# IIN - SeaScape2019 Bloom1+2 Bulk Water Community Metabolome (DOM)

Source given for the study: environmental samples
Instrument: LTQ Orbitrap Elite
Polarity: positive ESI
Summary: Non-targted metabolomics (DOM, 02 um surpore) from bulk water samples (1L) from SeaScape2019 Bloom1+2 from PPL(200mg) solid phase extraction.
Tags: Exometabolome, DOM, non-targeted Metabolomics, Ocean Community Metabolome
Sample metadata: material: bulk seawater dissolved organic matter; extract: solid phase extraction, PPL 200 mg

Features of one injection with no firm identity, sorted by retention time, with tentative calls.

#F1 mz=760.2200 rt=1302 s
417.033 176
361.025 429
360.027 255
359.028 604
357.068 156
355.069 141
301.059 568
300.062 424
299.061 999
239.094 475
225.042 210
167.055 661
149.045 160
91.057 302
Reads as siloxane background ion. Confidence 0.95.

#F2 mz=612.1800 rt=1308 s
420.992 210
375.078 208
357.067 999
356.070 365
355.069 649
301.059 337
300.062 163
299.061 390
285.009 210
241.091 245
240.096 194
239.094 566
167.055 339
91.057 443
Formula: undetermined. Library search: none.

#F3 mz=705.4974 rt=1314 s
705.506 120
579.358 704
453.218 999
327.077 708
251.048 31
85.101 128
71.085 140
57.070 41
Ion formula probably C45H70O4P+. Confidence 0.67.
Fragment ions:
705.506: C45H70O4P+ precursor
579.358: C36H52O4P+ loss of C9H18
453.218: C27H34O4P+
327.077: C18H16O4P+
85.101: C6H13+
71.085: C5H11+
57.070: C4H9+
Candidates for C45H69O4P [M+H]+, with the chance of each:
tris(2-nonylphenyl) phosphate, CCCCCCCCCc1ccccc1OP(=O)(Oc1ccccc1CCCCCCCCC)Oc1ccccc1CCCCCCCCC: 0.09
tris[2-(7-methyloctyl)phenyl] phosphate, CC(C)CCCCCCc1ccccc1OP(=O)(Oc1ccccc1CCCCCCC(C)C)Oc1ccccc1CCCCCCC(C)C: 0.07
tris(4-nonylphenyl) phosphate, CCCCCCCCCc1ccc(OP(=O)(Oc2ccc(CCCCCCCCC)cc2)Oc2ccc(CCCCCCCCC)cc2)cc1: 0.07
CCCCCCC(C)(C)c1ccc(OP(=O)(Oc2ccc(C(C)(C)CCCCCC)cc2)Oc2ccc(C(C)(C)CCCCCC)cc2)cc1 (in silico): 0.04
something else: 0.73

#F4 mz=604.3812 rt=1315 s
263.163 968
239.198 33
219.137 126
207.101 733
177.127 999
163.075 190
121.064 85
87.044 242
[M+NH4]+ of C34H50O8, probably Cc1cc(CCC(=O)OCCOCCOCCOC(=O)CCc2cc(C)c(O)c(C(C)(C)C)c2)cc(C(C)(C)C)c1O. Confidence 0.83.
Fragment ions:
263.163: C16H23O3+
219.137: C14H19O2+
207.101: C12H15O3+
177.127: C12H17O+
163.075: C10H11O2+
121.064: C8H9O+
87.044: C4H7O2+
Candidates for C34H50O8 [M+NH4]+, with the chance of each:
Cc1cc(CCC(=O)OCCOCCOCCOC(=O)CCc2cc(C)c(O)c(C(C)(C)C)c2)cc(C(C)(C)C)c1O: 0.83
something else: 0.17

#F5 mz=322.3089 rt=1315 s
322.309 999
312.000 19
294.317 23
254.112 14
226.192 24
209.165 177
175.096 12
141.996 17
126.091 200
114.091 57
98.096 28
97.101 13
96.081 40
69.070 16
Low-mass fragments fit 126.091 C7H12NO+, 114.091 C6H12NO+, 98.096 C6H12N+, 96.081 C6H10N+, 69.070 C5H9+. Formula: undetermined. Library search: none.

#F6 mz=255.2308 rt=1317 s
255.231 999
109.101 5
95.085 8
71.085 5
C16H31O2+; most likely C16H30O2 as [M+H]+. No structure assigned. Confidence 0.88.
Fragment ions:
255.231: C16H31O2+ precursor
109.101: C8H13+ loss of C8H18O2
95.085: C7H11+ loss of C9H20O2
71.085: C5H11+ loss of C11H20O2
Candidates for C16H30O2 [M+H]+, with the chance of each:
4,8,12-Trimethyltridecan-4-olide, CC(C)CCCC(C)CCCC1(C)CCC(=O)O1: 0.06
CCCC(C)C(O)C(C)CC(C)C=C(C)C(C)=O (in silico): 0.04
something else: 0.90

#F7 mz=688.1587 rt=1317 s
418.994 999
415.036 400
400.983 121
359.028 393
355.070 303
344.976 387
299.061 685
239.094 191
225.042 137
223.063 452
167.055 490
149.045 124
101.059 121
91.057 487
Reads as siloxane background ion. Confidence 0.95.

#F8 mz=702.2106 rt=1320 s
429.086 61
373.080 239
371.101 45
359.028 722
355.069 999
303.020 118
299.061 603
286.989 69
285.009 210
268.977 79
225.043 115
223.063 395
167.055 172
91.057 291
Reads as siloxane background ion. Confidence 0.95.

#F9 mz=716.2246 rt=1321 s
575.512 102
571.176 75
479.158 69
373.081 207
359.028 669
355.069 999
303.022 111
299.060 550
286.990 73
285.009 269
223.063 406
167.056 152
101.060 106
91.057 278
Reads as siloxane background ion. Confidence 0.95.

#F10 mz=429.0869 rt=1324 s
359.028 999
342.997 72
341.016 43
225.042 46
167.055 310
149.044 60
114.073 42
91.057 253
Reads as siloxane background ion. Confidence 0.95.

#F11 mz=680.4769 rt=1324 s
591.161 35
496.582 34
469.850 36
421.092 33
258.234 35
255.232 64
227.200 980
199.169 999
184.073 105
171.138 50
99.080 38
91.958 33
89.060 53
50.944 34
Ion formula C42H67NO4P+; adduct and structure open. This ion alone may not settle the call.

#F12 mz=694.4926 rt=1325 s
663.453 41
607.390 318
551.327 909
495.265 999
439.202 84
Formula candidates: C43H69NO4P+, score 0.20. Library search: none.

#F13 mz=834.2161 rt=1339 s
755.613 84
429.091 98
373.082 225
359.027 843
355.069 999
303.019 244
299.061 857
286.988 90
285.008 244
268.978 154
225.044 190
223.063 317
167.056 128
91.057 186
Reads as siloxane background ion. Confidence 0.95.

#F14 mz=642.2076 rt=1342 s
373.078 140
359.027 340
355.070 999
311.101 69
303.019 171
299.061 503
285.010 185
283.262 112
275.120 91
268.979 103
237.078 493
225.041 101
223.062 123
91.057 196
Reads as siloxane background ion. Confidence 0.95.

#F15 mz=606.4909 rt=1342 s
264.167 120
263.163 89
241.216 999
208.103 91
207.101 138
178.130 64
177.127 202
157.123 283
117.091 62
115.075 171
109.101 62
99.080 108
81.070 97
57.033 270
Formula candidates: C33H68NO8+, score 0.62. If C33H68NO8+: peaks explained: 263.163 C16H23O3+, 241.216 C15H29O2+, 207.101 C12H15O3+, 177.127 C12H17O+, 157.123 C9H17O2+, 117.091 C6H13O2+, 115.075 C6H11O2+, 109.101 C8H13+, 99.080 C6H11O+, 81.070 C6H9+, 57.033 C3H5O+. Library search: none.

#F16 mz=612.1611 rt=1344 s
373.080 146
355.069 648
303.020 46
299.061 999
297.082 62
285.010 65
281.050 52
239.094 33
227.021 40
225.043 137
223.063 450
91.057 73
Reads as siloxane background ion. Confidence 0.95.

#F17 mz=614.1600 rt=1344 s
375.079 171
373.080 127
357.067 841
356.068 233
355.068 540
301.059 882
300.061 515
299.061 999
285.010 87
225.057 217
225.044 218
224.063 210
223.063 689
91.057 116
Reads as siloxane background ion. Confidence 0.95.

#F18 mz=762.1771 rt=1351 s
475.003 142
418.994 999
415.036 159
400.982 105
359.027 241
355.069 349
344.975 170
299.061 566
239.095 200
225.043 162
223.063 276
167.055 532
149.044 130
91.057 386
Reads as siloxane background ion. Confidence 0.95.

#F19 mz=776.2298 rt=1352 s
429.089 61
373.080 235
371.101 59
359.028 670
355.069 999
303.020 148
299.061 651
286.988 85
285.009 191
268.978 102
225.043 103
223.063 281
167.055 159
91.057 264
Reads as siloxane background ion. Confidence 0.95.

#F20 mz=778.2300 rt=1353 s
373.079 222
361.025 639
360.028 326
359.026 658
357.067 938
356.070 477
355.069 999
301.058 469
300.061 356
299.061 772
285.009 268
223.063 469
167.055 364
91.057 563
Reads as siloxane background ion. Confidence 0.95.

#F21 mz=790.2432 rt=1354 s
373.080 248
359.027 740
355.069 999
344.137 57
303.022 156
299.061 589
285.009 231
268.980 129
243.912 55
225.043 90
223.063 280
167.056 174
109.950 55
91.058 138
Reads as siloxane background ion. Confidence 0.95.

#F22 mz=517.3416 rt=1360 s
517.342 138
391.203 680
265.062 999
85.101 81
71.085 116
Ion formula probably C31H50O4P+. Confidence 0.88.
Fragment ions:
517.342: C31H50O4P+ precursor
391.203: C22H32O4P+ loss of C9H18
265.062: C13H14O4P+
85.101: C6H13+
71.085: C5H11+

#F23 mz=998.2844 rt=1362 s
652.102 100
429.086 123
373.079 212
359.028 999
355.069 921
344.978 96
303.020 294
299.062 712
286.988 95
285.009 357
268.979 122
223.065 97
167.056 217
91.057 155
Reads as siloxane background ion. Confidence 0.95.

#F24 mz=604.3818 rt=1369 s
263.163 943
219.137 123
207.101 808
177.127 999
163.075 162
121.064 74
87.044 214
[M+NH4]+ of C34H50O8, probably Cc1cc(CCC(=O)OCCOCCOCCOC(=O)CCc2cc(C)c(O)c(C(C)(C)C)c2)cc(C(C)(C)C)c1O. Confidence 0.85.
Fragment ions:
263.163: C16H23O3+
219.137: C14H19O2+
207.101: C12H15O3+
177.127: C12H17O+
163.075: C10H11O2+
121.064: C8H9O+
87.044: C4H7O2+
Candidates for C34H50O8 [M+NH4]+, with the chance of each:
Cc1cc(CCC(=O)OCCOCCOCCOC(=O)CCc2cc(C)c(O)c(C(C)(C)C)c2)cc(C(C)(C)C)c1O: 0.85
something else: 0.15

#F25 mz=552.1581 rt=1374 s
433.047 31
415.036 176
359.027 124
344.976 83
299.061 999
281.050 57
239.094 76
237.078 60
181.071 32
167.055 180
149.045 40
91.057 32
Reads as siloxane background ion. Confidence 0.95.

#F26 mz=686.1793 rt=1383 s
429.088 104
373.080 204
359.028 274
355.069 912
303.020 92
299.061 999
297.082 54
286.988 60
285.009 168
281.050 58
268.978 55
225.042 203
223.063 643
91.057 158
Reads as siloxane background ion. Confidence 0.95.

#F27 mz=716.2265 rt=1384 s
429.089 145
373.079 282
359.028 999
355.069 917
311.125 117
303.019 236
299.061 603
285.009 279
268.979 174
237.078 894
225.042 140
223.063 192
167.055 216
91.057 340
Reads as siloxane background ion. Confidence 0.95.

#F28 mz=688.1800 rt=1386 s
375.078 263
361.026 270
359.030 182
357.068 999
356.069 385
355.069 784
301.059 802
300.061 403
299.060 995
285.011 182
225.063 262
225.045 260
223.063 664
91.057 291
Reads as siloxane background ion. Confidence 0.95.

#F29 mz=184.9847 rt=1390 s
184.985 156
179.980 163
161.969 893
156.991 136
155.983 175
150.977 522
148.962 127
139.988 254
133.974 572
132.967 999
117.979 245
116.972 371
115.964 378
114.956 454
Reads as inorganic or metal-containing ion. Confidence 0.80.
